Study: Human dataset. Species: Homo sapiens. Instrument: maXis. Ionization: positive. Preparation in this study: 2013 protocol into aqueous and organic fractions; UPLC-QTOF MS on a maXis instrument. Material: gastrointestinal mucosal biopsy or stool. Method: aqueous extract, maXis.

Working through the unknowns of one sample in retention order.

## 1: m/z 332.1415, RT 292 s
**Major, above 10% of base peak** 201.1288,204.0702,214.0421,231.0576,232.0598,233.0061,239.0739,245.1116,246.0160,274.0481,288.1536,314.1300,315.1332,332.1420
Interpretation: C17H19FN3O3+; most likely C17H18FN3O3 as [M+H]+. No structure assigned. Class: Quinolines and derivatives.
Assigned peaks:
m/z 231.0576 C12H8FN2O2+
m/z 314.1300 C17H17FN3O2+
m/z 332.1420 precursor

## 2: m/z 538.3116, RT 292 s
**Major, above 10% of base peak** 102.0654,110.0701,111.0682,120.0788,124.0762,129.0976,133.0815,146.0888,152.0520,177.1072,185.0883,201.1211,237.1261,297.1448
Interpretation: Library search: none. No formula scored well. Small ions: 124.0762 C7H10NO+.

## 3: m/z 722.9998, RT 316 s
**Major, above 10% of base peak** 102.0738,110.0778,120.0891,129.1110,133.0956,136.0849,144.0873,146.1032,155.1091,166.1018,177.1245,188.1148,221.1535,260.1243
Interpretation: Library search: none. No formula scored well.

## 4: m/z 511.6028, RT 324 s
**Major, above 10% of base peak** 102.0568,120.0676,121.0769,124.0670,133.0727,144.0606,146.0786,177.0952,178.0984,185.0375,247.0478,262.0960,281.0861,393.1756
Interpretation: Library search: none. No formula scored well. Small ions: 146.0786 C6H12NO3+.

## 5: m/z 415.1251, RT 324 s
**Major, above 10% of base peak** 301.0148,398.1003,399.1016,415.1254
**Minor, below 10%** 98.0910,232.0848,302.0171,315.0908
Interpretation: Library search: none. Tentative formulas, best first: C22H20N2NaO5+ (score 0.72, explains 90%). Top candidate: [M+Na]+ of C22H20N2O5. Under C22H20N2NaO5+: assigned ions: 398.1003 C22H17NNaO5+, 315.0908 C14H16N2NaO5+. Losses from the precursor: NH3 to 398.1003.

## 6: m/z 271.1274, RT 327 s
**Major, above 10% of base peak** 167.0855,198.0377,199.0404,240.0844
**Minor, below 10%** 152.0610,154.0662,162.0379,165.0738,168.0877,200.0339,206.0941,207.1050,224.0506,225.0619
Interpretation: Best ion formula, uncertain: C16H19N2S+.
Assigned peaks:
m/z 154.0662 C8H12NS+
m/z 162.0379 C9H8NS+
m/z 165.0738 C10H13S+
m/z 167.0855 C13H11+
m/z 198.0377 C12H8NS+
m/z 240.0844 C15H14NS+

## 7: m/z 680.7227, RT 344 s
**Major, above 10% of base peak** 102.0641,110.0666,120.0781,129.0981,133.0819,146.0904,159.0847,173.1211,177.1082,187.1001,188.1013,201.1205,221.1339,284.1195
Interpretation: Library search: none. No formula scored well. Small ions: 102.0641 C3H8N3O+.

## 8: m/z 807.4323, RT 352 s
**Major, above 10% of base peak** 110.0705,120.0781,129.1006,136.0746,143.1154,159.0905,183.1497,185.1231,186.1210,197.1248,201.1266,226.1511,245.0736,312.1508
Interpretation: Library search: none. No formula scored well.

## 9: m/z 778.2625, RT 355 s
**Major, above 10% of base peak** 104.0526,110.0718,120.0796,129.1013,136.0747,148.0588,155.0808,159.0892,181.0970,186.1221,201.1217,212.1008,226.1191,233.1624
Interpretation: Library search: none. No formula scored well.

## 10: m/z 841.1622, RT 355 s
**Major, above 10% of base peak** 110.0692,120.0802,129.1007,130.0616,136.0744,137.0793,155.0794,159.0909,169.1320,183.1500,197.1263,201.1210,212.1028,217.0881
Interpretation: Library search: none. No formula scored well.

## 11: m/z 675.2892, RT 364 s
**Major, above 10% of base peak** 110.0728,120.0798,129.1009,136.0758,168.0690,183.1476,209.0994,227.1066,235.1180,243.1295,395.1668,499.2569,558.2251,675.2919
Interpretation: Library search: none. No formula scored well. Losses from the precursor: C6H8O6 to 499.2569.

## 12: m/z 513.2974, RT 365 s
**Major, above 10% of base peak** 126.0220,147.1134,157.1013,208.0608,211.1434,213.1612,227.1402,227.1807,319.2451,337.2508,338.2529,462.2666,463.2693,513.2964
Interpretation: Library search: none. Tentative formulas, best first: C26H45N2O6S+ (score 0.20, explains 100%).

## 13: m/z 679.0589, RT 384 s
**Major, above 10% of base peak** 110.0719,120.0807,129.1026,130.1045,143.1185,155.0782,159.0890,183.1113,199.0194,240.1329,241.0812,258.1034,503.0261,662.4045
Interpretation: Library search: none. No formula scored well. Losses from the precursor: C6H8O6 to 503.0261. Small ions: 143.1185 C7H15N2O+.

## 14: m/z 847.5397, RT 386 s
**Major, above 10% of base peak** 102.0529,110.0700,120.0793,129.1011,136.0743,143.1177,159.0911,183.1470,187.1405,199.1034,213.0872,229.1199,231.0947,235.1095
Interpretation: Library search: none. No formula scored well. Small ions: 102.0529 C4H8NO2+.

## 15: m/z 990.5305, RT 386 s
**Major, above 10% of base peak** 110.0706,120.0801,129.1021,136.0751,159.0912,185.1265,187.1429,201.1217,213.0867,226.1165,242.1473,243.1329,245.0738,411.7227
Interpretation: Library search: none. No formula scored well.

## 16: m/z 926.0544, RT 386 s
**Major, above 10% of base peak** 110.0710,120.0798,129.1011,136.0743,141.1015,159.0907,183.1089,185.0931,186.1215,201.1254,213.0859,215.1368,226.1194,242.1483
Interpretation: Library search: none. No formula scored well.

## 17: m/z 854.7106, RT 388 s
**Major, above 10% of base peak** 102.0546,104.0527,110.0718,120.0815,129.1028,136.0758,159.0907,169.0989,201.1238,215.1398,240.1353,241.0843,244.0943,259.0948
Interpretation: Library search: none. No formula scored well. Small ions: 102.0546 C4H8NO2+.

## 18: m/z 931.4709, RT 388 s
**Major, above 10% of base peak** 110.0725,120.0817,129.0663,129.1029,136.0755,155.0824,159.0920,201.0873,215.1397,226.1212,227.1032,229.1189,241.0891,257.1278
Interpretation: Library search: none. No formula scored well.

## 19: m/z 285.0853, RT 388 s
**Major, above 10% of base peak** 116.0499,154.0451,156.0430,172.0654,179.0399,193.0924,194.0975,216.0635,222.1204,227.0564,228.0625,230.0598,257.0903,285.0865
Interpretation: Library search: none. No formula scored well. Losses from the precursor: CO to 257.0903, C5H7NO3 to 156.0430.

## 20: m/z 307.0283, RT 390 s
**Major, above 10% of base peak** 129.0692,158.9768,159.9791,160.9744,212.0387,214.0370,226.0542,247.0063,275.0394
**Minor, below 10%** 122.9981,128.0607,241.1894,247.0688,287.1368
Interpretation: Best ion formula, uncertain: C16H13Cl2O2+.
Assigned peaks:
m/z 122.9981 C7H4Cl+
m/z 129.0692 C10H9+
m/z 158.9768 C7H5Cl2+
m/z 247.0063 C14H9Cl2+

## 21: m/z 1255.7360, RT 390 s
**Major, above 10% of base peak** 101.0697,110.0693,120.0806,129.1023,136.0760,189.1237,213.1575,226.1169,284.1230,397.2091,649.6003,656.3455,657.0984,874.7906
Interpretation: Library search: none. No formula scored well. Small ions: 101.0697 C4H9N2O+.

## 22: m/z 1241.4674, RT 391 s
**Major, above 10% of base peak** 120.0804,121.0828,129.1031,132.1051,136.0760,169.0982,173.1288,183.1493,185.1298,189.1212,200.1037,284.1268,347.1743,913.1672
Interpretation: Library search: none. No formula scored well.

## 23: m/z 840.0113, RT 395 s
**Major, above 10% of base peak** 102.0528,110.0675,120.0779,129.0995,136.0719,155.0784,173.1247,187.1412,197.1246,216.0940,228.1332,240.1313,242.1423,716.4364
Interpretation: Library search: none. No formula scored well. Small ions: 102.0528 C4H8NO2+.

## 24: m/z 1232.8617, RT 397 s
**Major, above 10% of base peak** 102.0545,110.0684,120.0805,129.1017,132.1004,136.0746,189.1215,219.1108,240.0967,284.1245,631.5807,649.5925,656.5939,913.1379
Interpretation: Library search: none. No formula scored well. Small ions: 102.0545 C4H8NO2+.

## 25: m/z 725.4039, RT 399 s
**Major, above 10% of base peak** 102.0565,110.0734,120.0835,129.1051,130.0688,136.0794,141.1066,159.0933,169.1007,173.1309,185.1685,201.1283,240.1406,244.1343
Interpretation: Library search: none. No formula scored well. Small ions: 169.1007 C13H13+.

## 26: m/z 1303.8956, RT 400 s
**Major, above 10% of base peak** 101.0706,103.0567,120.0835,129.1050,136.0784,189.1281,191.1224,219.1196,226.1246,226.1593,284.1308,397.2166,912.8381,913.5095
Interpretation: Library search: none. No formula scored well. Small ions: 101.0706 C4H9N2O+.

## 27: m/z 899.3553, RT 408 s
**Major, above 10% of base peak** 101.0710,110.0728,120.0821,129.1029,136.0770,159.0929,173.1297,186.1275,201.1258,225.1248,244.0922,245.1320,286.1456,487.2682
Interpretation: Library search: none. No formula scored well. Small ions: 101.0710 C4H9N2O+.

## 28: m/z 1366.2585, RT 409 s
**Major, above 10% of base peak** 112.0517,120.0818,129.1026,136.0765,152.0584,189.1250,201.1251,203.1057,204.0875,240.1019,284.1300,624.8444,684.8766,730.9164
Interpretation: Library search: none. No formula scored well.

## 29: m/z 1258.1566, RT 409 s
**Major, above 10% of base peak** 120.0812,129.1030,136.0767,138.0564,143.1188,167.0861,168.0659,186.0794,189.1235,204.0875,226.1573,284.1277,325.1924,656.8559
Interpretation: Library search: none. No formula scored well.
